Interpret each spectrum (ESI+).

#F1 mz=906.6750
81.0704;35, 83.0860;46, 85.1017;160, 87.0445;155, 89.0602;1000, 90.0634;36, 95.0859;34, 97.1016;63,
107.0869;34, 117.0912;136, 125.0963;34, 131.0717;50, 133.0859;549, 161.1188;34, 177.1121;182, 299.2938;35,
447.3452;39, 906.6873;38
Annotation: Ion C45H96NO16+, likely [M+NH4]+ of C45H92O16; structure open. This scan alone may not settle the call. It comes off at 349 s.
Structure candidates for C45H92O16 [M+NH4]+, most likely first: CCCCCCCCCCCCCCCOCCOCCOCCOCCOCCOCCOCCOCCOCCOCCOCCOCCOCCOCCOCCO (18%); something else (82%)
Fragment ions: 83.0860 C6H11+; 85.1017 C6H13+; 87.0445 C4H7O2+; 89.0602 C4H9O2+; 97.1016 C7H13+; 117.0912 C6H13O2+; 133.0859 C6H13O3+; 177.1121 C8H17O4+

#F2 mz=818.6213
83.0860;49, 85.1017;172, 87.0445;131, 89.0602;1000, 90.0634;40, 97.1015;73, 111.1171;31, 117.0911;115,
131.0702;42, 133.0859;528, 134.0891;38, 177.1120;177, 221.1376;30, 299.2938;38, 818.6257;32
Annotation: Ion C41H88NO14+, likely [M+NH4]+ of C41H84O14; structure open. It comes off at 350 s.
Structure candidates for C41H84O14 [M+NH4]+, most likely first: CCCCCCCCCCCCCCCOCCOCCOCCOCCOCCOCCOCCOCCOCCOCCOCCOCCOCCO (50%); something else (50%)
Fragment ions: 83.0860 C6H11+; 85.1017 C6H13+; 87.0445 C4H7O2+; 89.0602 C4H9O2+; 97.1015 C7H13+; 117.0911 C6H13O2+; 131.0702 C6H11O3+; 133.0859 C6H13O3+; 177.1120 C8H17O4+; 818.6257 C41H88NO14+ (precursor)

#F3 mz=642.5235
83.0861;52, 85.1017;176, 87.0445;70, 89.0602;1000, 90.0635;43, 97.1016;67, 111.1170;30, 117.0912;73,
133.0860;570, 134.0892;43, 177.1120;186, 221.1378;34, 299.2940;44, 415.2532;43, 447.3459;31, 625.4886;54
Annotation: Small ions: 133.0860 C6H13O3+, 117.0912 C6H13O2+, 97.1016 C7H13+, 89.0602 C4H9O2+, 87.0445 C4H7O2+, 85.1017 C6H13+, 83.0861 C6H11+. Often a marker: 133.0860 (polyethylene glycol unit), 89.0602 (polyethylene glycol unit); isomers are possible. No confident formula. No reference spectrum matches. It comes off at 351 s.

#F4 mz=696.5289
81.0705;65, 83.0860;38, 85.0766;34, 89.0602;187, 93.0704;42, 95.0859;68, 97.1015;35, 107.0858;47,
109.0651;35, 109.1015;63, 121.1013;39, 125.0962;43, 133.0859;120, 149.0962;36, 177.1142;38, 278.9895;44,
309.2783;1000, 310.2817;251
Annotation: Tentatively CCCCCCCCC=CCCCCCCCC(=O)OCCOCCOCCOCCOCCOCCOCCOCCOCCO or a related isomer (C36H70O11, [M+NH4]+). It comes off at 351 s.
Structure candidates for C36H70O11 [M+NH4]+, most likely first: CCCCCCCCC=CCCCCCCCC(=O)OCCOCCOCCOCCOCCOCCOCCOCCOCCO (61%); something else (39%)
Fragment ions: 81.0705 C6H9+; 89.0602 C4H9O2+; 93.0704 C7H9+; 95.0859 C7H11+; 107.0858 C8H11+; 109.1015 C8H13+; 133.0859 C6H13O3+; 309.2783 C20H37O2+

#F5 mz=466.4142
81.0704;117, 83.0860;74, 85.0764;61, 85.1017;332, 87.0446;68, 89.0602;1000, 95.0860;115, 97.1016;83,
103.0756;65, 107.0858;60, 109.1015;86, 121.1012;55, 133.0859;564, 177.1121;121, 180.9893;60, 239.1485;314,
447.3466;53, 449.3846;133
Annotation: Small ions: 133.0859 C6H13O3+, 121.1012 C9H13+, 109.1015 C8H13+, 107.0858 C8H11+, 103.0756 C5H11O2+, 97.1016 C7H13+, 95.0860 C7H11+, 89.0602 C4H9O2+, 87.0446 C4H7O2+, 85.1017 C6H13+, 85.0764 C4H9N2+, 83.0860 C6H11+, 81.0704 C6H9+. Often a marker: 133.0859 (polyethylene glycol unit), 89.0602 (polyethylene glycol unit); isomers are possible. No confident formula. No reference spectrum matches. It comes off at 351 s.

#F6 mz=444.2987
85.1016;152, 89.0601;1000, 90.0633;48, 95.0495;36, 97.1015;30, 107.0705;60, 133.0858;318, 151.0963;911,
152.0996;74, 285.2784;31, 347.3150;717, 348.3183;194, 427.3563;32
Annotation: [M+NH4]+ of C20H42O7S; probably 2-[2-(2-tetradecoxyethoxy)ethoxy]ethyl hydrogen sulfate, CCCCCCCCCCCCCCOCCOCCOCCOS(=O)(=O)O or a near isomer. Likely class: Organic sulfuric acids and derivatives. It comes off at 352 s.
Structure candidates for C20H42O7S [M+NH4]+, most likely first: 2-[2-(2-tetradecoxyethoxy)ethoxy]ethyl hydrogen sulfate, CCCCCCCCCCCCCCOCCOCCOCCOS(=O)(=O)O (72%); something else (28%)
Fragment ions: 85.1016 C6H13+; 89.0601 C4H9O2+; 107.0705 C4H11O3+; 133.0858 C6H13O3+; 151.0963 C6H15O4+; 347.3150 C20H43O4+ (H3NO3S lost)

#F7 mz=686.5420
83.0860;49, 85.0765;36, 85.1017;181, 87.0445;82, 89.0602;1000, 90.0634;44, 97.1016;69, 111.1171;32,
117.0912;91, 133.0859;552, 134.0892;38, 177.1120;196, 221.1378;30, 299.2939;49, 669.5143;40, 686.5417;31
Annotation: Tentatively CCCCCCCCCCCCCCCOCCOCCOCCOCCOCCOCCOCCOCCOCCOCCO or a related isomer (C35H72O11, [M+NH4]+). Likely class: Organooxygen compounds. It comes off at 352 s.
Structure candidates for C35H72O11 [M+NH4]+, most likely first: CCCCCCCCCCCCCCCOCCOCCOCCOCCOCCOCCOCCOCCOCCOCCO (40%); something else (60%)
Fragment ions: 83.0860 C6H11+; 85.1017 C6H13+; 87.0445 C4H7O2+; 89.0602 C4H9O2+; 97.1016 C7H13+; 117.0912 C6H13O2+; 133.0859 C6H13O3+; 177.1120 C8H17O4+; 299.2939 C19H39O2+; 669.5143 C35H73O11+ (NH3 lost); 686.5417 C35H76NO11+ (precursor)

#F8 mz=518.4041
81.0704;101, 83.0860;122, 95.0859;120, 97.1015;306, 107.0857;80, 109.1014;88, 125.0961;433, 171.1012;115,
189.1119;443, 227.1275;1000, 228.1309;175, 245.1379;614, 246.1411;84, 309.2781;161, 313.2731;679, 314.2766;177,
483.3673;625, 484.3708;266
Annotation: Best ion formula, uncertain: C28H56NO7+. It comes off at 352 s.
Fragment ions: 81.0704 C6H9+; 83.0860 C6H11+; 95.0859 C7H11+; 97.1015 C7H13+; 107.0857 C8H11+; 109.1014 C8H13+; 171.1012 C9H15O3+; 189.1119 C9H17O4+; 227.1275 C12H19O4+; 245.1379 C12H21O5+; 309.2781 C20H37O2+; 313.2731 C19H37O3+; 483.3673 C28H51O6+ (H2O + NH3 lost)

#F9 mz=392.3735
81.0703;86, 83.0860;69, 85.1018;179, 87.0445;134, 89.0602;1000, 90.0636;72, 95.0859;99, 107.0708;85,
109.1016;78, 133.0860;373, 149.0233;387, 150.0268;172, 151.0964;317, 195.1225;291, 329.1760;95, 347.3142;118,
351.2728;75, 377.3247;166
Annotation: Best ion formula, uncertain: C22H50NO4+. It comes off at 352 s.
Structure candidates for C22H46O4 [M+NH4]+, most likely first: 2-[2-(2-hexadecoxyethoxy)ethoxy]ethanol, CCCCCCCCCCCCCCCCOCCOCCOCCO (41%); something else (59%)
Fragment ions: 81.0703 C6H9+; 83.0860 C6H11+; 85.1018 C6H13+; 87.0445 C4H7O2+; 95.0859 C7H11+; 107.0708 C4H11O3+; 109.1016 C8H13+; 151.0964 C6H15O4+; 347.3142 C20H43O4+ (C2H7N lost)

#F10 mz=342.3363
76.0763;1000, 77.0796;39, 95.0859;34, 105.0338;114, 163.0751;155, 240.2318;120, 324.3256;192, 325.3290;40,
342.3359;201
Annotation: Tentatively N-(2-hydroxypropyl)octadecanamide, CCCCCCCCCCCCCCCCCC(=O)NCC(C)O or a related isomer (C21H43NO2, [M+H]+). Likely class: Fatty Acyls. It comes off at 352 s.
Structure candidates for C21H43NO2 [M+H]+, most likely first: N-(2-hydroxypropyl)octadecanamide, CCCCCCCCCCCCCCCCCC(=O)NCC(C)O (56%); something else (44%)
Fragment ions: 76.0763 C3H10NO+; 240.2318 C15H30NO+; 324.3256 C21H42NO+ (H2O lost); 342.3359 C21H44NO2+ (precursor)

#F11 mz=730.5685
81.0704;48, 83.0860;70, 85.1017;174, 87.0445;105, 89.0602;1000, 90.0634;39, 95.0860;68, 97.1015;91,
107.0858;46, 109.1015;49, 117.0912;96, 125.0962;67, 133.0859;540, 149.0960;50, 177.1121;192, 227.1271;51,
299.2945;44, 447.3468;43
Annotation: Tentatively CCCCCCCCCCCCCCCOCCOCCOCCOCCOCCOCCOCCOCCOCCOCCOCCO or a related isomer (C37H76O12, [M+NH4]+). Likely class: Organooxygen compounds. It comes off at 353 s.
Structure candidates for C37H76O12 [M+NH4]+, most likely first: CCCCCCCCCCCCCCCOCCOCCOCCOCCOCCOCCOCCOCCOCCOCCOCCO (41%); something else (59%)
Fragment ions: 81.0704 C6H9+; 83.0860 C6H11+; 85.1017 C6H13+; 87.0445 C4H7O2+; 89.0602 C4H9O2+; 95.0860 C7H11+; 97.1015 C7H13+; 107.0858 C8H11+; 109.1015 C8H13+; 117.0912 C6H13O2+; 133.0859 C6H13O3+; 149.0960 C10H13O+; 177.1121 C8H17O4+; 227.1271 C12H19O4+; 299.2945 C19H39O2+

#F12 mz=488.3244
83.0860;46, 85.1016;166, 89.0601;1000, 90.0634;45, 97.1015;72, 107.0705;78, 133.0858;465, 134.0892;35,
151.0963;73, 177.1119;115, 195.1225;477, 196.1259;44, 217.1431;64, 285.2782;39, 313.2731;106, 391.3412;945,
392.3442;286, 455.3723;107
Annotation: [M+NH4]+ of C22H46O8S; probably CCCCCCCCCCCCCCOCCOCCOCCOCCOS(=O)(=O)O or a near isomer. It comes off at 353 s.
Structure candidates for C22H46O8S [M+NH4]+, most likely first: CCCCCCCCCCCCCCOCCOCCOCCOCCOS(=O)(=O)O (73%); something else (27%)
Fragment ions: 83.0860 C6H11+; 85.1016 C6H13+; 89.0601 C4H9O2+; 97.1015 C7H13+; 107.0705 C4H11O3+; 133.0858 C6H13O3+; 151.0963 C6H15O4+; 177.1119 C8H17O4+; 195.1225 C8H19O5+; 217.1431 C11H21O4+; 313.2731 C19H37O3+; 391.3412 C22H47O5+ (H3NO3S lost)

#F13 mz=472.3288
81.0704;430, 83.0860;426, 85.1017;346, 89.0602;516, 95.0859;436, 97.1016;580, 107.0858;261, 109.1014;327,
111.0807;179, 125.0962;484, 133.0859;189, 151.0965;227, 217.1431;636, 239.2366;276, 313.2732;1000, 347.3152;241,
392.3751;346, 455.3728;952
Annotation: Small ions: 133.0859 C6H13O3+, 111.0807 C7H11O+, 109.1014 C8H13+, 107.0858 C8H11+, 97.1016 C7H13+, 95.0859 C7H11+, 89.0602 C4H9O2+, 85.1017 C6H13+, 83.0860 C6H11+, 81.0704 C6H9+. Often a marker: 133.0859 (polyethylene glycol unit), 89.0602 (polyethylene glycol unit); isomers are possible. No confident formula. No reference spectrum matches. It comes off at 353 s.

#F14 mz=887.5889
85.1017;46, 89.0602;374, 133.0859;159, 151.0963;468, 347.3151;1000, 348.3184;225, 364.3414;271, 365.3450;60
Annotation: Small ions: 133.0859 C6H13O3+, 89.0602 C4H9O2+. Often a marker: 133.0859 (polyethylene glycol unit), 89.0602 (polyethylene glycol unit); isomers are possible. No confident formula. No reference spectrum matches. It comes off at 353 s.

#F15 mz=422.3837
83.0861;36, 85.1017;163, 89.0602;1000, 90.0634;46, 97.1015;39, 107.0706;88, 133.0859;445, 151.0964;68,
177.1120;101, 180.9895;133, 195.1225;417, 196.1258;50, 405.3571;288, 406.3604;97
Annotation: Tentatively 2-[2-[2-(2-pentadecoxyethoxy)ethoxy]ethoxy]ethanol, CCCCCCCCCCCCCCCOCCOCCOCCOCCO or a related isomer (C23H48O5, [M+NH4]+). Likely class: Organooxygen compounds. It comes off at 354 s.
Structure candidates for C23H48O5 [M+NH4]+, most likely first: 2-[2-[2-(2-pentadecoxyethoxy)ethoxy]ethoxy]ethanol, CCCCCCCCCCCCCCCOCCOCCOCCOCCO (53%); something else (47%)
Fragment ions: 85.1017 C6H13+; 107.0706 C4H11O3+; 151.0964 C6H15O4+; 195.1225 C8H19O5+; 405.3571 C23H49O5+ (NH3 lost)

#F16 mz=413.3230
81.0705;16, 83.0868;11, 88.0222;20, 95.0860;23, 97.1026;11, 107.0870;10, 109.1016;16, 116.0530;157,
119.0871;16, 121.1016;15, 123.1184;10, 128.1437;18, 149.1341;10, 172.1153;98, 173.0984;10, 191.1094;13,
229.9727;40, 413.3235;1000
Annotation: The ion is C22H46NaO5+. Another ion of the same compound would help confirm this. It comes off at 356 s.

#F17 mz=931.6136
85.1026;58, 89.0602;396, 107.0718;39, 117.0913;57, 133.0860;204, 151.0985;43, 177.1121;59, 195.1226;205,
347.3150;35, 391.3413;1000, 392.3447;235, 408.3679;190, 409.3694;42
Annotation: Small ions: 133.0860 C6H13O3+, 117.0913 C6H13O2+, 89.0602 C4H9O2+. Often a marker: 133.0860 (polyethylene glycol unit), 89.0602 (polyethylene glycol unit); isomers are possible. No confident formula. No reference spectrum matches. It comes off at 356 s.

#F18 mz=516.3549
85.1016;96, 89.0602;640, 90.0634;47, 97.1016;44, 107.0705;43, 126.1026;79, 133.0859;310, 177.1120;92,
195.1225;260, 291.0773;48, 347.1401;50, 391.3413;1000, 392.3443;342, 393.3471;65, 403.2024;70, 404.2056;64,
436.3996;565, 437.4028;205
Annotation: Best ion formula, uncertain: C24H54NO8S+. The call may need more than this one scan. It comes off at 356 s.
Fragment ions: 85.1016 C6H13+; 89.0602 C4H9O2+; 97.1016 C7H13+; 107.0705 C4H11O3+; 133.0859 C6H13O3+; 177.1120 C8H17O4+; 195.1225 C8H19O5+; 391.3413 C22H47O5+

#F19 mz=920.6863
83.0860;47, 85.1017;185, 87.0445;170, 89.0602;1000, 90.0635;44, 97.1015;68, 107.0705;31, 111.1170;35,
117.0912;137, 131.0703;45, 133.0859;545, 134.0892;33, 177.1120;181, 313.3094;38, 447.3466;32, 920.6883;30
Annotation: Tentatively CCCCCCCCCCCCCCCCOCCOCCOCCOCCOCCOCCOCCOCCOCCOCCOCCOCCOCCOCCOCCO or a related isomer (C46H94O16, [M+NH4]+). It comes off at 357 s.
Structure candidates for C46H94O16 [M+NH4]+, most likely first: CCCCCCCCCCCCCCCCOCCOCCOCCOCCOCCOCCOCCOCCOCCOCCOCCOCCOCCOCCOCCO (37%); something else (63%)
Fragment ions: 83.0860 C6H11+; 85.1017 C6H13+; 87.0445 C4H7O2+; 89.0602 C4H9O2+; 97.1015 C7H13+; 117.0912 C6H13O2+; 131.0703 C6H11O3+; 133.0859 C6H13O3+; 177.1120 C8H17O4+; 920.6883 C46H98NO16+ (precursor)

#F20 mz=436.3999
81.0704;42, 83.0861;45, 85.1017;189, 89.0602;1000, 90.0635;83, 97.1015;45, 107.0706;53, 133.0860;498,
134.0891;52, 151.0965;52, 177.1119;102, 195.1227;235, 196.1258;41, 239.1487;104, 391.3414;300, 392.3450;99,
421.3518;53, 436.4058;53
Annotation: Tentatively 2-[2-[2-(2-hexadecoxyethoxy)ethoxy]ethoxy]ethanol, CCCCCCCCCCCCCCCCOCCOCCOCCOCCO or a related isomer (C24H50O5, [M+NH4]+). It comes off at 357 s.
Structure candidates for C24H50O5 [M+NH4]+, most likely first: 2-[2-[2-(2-hexadecoxyethoxy)ethoxy]ethoxy]ethanol, CCCCCCCCCCCCCCCCOCCOCCOCCOCCO (51%); something else (49%)
Fragment ions: 81.0704 C6H9+; 83.0861 C6H11+; 85.1017 C6H13+; 97.1015 C7H13+; 107.0706 C4H11O3+; 151.0965 C6H15O4+; 195.1227 C8H19O5+; 391.3414 C22H47O5+ (C2H7N lost)

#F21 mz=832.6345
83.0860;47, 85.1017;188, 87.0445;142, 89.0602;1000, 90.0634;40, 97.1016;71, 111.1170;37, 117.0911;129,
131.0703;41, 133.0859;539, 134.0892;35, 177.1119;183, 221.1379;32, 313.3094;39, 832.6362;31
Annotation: Tentatively CCCCCCCCCCCCCCCCOCCOCCOCCOCCOCCOCCOCCOCCOCCOCCOCCOCCOCCO or a related isomer (C42H86O14, [M+NH4]+). Likely class: Organooxygen compounds. It comes off at 357 s.
Fragment ions: 83.0860 C6H11+; 85.1017 C6H13+; 87.0445 C4H7O2+; 89.0602 C4H9O2+; 97.1016 C7H13+; 117.0911 C6H13O2+; 131.0703 C6H11O3+; 133.0859 C6H13O3+; 177.1119 C8H17O4+; 832.6362 C42H90NO14+ (precursor)

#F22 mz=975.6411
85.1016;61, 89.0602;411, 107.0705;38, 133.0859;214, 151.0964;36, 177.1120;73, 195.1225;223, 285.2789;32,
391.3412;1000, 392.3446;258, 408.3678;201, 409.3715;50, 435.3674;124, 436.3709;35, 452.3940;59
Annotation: Small ions: 133.0859 C6H13O3+, 89.0602 C4H9O2+, 85.1016 C6H13+. Often a marker: 133.0859 (polyethylene glycol unit), 89.0602 (polyethylene glycol unit); isomers are possible. No confident formula. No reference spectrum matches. It comes off at 358 s.

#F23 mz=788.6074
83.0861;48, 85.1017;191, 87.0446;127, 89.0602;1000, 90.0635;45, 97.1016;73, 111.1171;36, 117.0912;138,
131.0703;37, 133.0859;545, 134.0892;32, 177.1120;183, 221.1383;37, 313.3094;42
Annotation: Tentatively CCCCCCCCCCCCCCCCOCCOCCOCCOCCOCCOCCOCCOCCOCCOCCOCCOCCO or a related isomer (C40H82O13, [M+NH4]+). It comes off at 358 s.
Structure candidates for C40H82O13 [M+NH4]+, most likely first: CCCCCCCCCCCCCCCCOCCOCCOCCOCCOCCOCCOCCOCCOCCOCCOCCOCCO (38%); CCCCCCCCC(CCCCCC)COCCOCCOCCOCCOCCOCCOCCOCCOCCOCCOCCOCCO (5%); CCCCCCCCCCCCC(CC)COCCOCCOCCOCCOCCOCCOCCOCCOCCOCCOCCOCCO (4%); something else (53%)
Fragment ions: 83.0861 C6H11+; 85.1017 C6H13+; 87.0446 C4H7O2+; 89.0602 C4H9O2+; 97.1016 C7H13+; 117.0912 C6H13O2+; 133.0859 C6H13O3+; 177.1120 C8H17O4+; 313.3094 C20H41O2+

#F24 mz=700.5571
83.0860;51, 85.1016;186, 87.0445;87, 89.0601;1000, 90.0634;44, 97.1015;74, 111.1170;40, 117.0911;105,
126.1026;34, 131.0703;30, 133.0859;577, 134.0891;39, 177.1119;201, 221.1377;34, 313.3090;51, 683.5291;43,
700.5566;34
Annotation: Tentatively CCCCCCCCCCCCCCCCOCCOCCOCCOCCOCCOCCOCCOCCOCCOCCO or a related isomer (C36H74O11, [M+NH4]+). It comes off at 359 s.
Structure candidates for C36H74O11 [M+NH4]+, most likely first: CCCCCCCCCCCCCCCCOCCOCCOCCOCCOCCOCCOCCOCCOCCOCCO (51%); something else (49%)
Fragment ions: 83.0860 C6H11+; 85.1016 C6H13+; 87.0445 C4H7O2+; 89.0601 C4H9O2+; 97.1015 C7H13+; 111.1170 C8H15+; 117.0911 C6H13O2+; 133.0859 C6H13O3+; 177.1119 C8H17O4+; 313.3090 C20H41O2+; 683.5291 C36H75O11+ (NH3 lost); 700.5566 C36H78NO11+ (precursor)

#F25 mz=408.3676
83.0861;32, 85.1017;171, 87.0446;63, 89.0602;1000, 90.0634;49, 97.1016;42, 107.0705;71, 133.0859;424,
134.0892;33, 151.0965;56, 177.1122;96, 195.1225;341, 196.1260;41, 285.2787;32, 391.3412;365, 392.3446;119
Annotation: Tentatively 2-[2-[2-(2-tetradecoxyethoxy)ethoxy]ethoxy]ethanol, CCCCCCCCCCCCCCOCCOCCOCCOCCO or a related isomer (C22H46O5, [M+NH4]+). Likely class: Organooxygen compounds. It comes off at 359 s.
Structure candidates for C22H46O5 [M+NH4]+, most likely first: 2-[2-[2-(2-tetradecoxyethoxy)ethoxy]ethoxy]ethanol, CCCCCCCCCCCCCCOCCOCCOCCOCCO (69%); something else (31%)
Fragment ions: 85.1017 C6H13+; 87.0446 C4H7O2+; 97.1016 C7H13+; 107.0705 C4H11O3+; 151.0965 C6H15O4+; 195.1225 C8H19O5+; 391.3412 C22H47O5+ (NH3 lost)

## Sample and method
Source given for the study: drinking fountain
Mass spectrometer: Q Exactive
Preparation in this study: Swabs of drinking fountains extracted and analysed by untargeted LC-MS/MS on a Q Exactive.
Setting: public drinking fountain
Material: drinking fountain swab
Title: Wide MS Course Human Habitat Group 5
